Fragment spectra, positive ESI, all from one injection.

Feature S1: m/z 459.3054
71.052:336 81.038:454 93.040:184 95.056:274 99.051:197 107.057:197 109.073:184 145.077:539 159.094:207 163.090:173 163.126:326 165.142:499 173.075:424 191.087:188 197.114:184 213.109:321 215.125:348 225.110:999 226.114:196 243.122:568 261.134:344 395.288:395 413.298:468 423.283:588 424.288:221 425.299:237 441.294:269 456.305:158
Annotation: Mass differences fit H2O to 441.294, 2 H2O to 423.283, CH2O2 to 413.298, CH2O2 + H2O to 395.288. It comes off at 267 s.

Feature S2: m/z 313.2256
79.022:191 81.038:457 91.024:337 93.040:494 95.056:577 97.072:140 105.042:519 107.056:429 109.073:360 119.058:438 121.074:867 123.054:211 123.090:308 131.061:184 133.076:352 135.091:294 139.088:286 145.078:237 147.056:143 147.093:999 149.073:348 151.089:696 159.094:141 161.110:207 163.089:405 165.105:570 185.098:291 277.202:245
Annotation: Low-mass fragments fit 135.091 C8H11N2+, 133.076 C8H9N2+. It comes off at 270 s.

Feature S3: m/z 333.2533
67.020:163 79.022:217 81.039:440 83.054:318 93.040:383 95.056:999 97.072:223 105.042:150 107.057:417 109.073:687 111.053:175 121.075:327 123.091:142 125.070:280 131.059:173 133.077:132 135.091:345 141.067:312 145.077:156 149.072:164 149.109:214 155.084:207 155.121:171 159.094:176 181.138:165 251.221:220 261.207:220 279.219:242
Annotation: Low-mass fragments fit 135.091 C8H11N2+, 121.075 C7H9N2+. It comes off at 264 s.

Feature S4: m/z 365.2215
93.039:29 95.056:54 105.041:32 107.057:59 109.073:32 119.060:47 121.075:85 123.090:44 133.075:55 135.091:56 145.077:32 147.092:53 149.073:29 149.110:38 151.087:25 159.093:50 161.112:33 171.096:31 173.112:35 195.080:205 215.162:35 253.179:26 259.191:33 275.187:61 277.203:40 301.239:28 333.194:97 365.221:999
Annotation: Mass differences fit CH4O to 333.194. Low-mass fragments fit 135.091 C8H11N2+, 133.075 C8H9N2+, 119.060 C7H7N2+. It comes off at 283 s.

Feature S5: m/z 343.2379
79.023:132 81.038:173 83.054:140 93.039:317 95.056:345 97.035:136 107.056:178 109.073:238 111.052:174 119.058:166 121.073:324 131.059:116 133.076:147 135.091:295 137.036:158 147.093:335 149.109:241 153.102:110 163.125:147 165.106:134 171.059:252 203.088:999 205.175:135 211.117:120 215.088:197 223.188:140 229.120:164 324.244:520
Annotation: Ion formula probably C21H31N2O2+. Another ion of the same compound would help confirm this. Some main peaks are unassigned, so the spectrum may be mixed. It comes off at 269 s.

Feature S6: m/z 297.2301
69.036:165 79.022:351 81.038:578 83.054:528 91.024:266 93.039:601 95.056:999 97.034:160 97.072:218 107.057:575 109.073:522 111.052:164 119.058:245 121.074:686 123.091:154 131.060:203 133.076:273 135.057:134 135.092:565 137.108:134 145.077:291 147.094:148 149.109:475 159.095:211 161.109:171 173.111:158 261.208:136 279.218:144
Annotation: Mass differences fit H2O to 279.218, 2 H2O to 261.208. Low-mass fragments fit 137.108 C8H13N2+, 135.092 C8H11N2+, 133.076 C8H9N2+. It comes off at 290 s.

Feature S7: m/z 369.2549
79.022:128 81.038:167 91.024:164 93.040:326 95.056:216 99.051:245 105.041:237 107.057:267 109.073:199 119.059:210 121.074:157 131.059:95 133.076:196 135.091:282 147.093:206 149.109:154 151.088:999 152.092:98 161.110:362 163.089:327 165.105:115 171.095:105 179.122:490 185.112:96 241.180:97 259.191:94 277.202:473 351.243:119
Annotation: Ion formula probably C23H33N2O2+. Another ion of the same compound would help confirm this. Some main peaks are unassigned, so the spectrum may be mixed. It comes off at 295 s.

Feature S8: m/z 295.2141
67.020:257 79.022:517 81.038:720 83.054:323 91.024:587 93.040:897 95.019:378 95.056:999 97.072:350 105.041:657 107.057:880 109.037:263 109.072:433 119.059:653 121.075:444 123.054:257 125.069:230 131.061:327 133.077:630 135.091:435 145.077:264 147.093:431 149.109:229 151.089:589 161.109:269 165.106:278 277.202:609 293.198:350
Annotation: Mass differences fit H2O to 277.202. Low-mass fragments fit 135.091 C8H11N2+, 131.061 C8H7N2+. It comes off at 280 s.

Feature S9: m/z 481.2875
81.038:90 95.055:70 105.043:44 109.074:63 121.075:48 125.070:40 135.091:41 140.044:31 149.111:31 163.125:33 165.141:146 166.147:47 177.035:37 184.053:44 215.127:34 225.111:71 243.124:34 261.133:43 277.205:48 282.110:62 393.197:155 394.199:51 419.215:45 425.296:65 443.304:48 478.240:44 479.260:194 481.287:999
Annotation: Low-mass fragments fit 135.091 C8H11N2+, 121.075 C7H9N2+. It comes off at 268 s.

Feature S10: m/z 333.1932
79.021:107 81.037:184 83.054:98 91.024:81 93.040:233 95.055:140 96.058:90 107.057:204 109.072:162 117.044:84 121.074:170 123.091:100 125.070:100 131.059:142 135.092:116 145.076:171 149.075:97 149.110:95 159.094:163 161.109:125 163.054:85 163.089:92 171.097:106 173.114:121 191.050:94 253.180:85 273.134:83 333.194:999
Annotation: Ion formula probably C17H25N4O3+. A better scan would help confirm this. It comes off at 288 s.

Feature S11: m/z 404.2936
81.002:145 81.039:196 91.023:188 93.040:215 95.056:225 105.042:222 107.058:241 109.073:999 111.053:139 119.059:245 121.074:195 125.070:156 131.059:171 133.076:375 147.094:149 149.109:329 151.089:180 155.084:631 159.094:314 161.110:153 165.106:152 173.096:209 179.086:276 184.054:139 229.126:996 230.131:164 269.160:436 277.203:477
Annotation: Low-mass fragments fit 133.076 C8H9N2+. It comes off at 267 s.

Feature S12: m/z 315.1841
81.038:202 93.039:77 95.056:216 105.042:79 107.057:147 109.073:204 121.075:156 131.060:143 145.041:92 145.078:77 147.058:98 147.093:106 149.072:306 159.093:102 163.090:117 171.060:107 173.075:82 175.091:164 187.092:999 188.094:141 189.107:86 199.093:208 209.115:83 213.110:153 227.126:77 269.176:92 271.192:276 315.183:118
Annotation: Mass differences fit CO2 to 271.192. Low-mass fragments fit 131.060 C8H7N2+. It comes off at 295 s.

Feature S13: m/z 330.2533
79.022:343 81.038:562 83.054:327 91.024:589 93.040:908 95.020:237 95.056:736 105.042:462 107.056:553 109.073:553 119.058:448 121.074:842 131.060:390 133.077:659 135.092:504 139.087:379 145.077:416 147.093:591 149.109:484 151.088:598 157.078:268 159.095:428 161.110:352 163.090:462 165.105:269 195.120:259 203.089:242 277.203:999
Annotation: Low-mass fragments fit 139.087 C7H11N2O+, 135.092 C8H11N2+, 131.060 C8H7N2+. It comes off at 272 s.

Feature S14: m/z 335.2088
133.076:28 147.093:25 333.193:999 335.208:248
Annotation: Formula candidates: C17H27N4O3+ 0.26. It comes off at 281 s.

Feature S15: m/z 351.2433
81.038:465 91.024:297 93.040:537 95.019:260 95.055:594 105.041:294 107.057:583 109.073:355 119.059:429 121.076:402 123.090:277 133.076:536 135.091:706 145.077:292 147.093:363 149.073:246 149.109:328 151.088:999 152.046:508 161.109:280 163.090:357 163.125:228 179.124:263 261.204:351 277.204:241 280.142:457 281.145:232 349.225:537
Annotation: Ion formula probably C23H31N2O+. Some main peaks are unassigned, so the spectrum may be mixed. It comes off at 295 s.

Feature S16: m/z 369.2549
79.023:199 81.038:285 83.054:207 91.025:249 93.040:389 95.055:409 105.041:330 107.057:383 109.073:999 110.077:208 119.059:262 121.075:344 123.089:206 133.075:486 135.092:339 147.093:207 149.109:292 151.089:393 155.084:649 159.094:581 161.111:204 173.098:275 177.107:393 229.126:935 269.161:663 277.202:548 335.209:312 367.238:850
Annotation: Low-mass fragments fit 135.092 C8H11N2+. It comes off at 265 s.

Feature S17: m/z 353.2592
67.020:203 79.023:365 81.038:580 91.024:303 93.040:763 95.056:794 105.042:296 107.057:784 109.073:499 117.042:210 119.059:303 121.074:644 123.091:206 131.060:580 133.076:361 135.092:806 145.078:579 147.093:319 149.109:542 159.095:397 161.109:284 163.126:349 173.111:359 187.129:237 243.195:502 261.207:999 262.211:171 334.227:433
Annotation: Low-mass fragments fit 135.092 C8H11N2+, 133.076 C8H9N2+, 131.060 C8H7N2+, 123.091 C7H11N2+. It comes off at 285 s.

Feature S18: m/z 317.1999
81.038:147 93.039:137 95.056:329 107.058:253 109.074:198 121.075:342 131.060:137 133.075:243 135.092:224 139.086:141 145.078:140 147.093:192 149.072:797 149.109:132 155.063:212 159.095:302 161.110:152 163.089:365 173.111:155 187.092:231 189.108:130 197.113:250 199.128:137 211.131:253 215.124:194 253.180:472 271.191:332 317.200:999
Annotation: Low-mass fragments fit 135.092 C8H11N2+, 131.060 C8H7N2+. It comes off at 288 s.

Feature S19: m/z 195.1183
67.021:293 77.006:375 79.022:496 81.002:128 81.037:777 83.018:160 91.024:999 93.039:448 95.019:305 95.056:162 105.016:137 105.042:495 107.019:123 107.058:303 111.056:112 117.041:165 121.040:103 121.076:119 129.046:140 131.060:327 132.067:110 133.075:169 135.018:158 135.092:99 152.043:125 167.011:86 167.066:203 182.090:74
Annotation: Unassigned. It comes off at 280 s.

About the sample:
Organism or sample type: Amanita constricta
Mass spectrometer: impact HD
Sample: material: mushroom fruiting body tissue; setting: wild collected, mushroom festival, rural; extract: methanol
Title: Mount Pisgah Mushrooms 2019 Samples
Tags: Mushrooms, Mount Pisgah
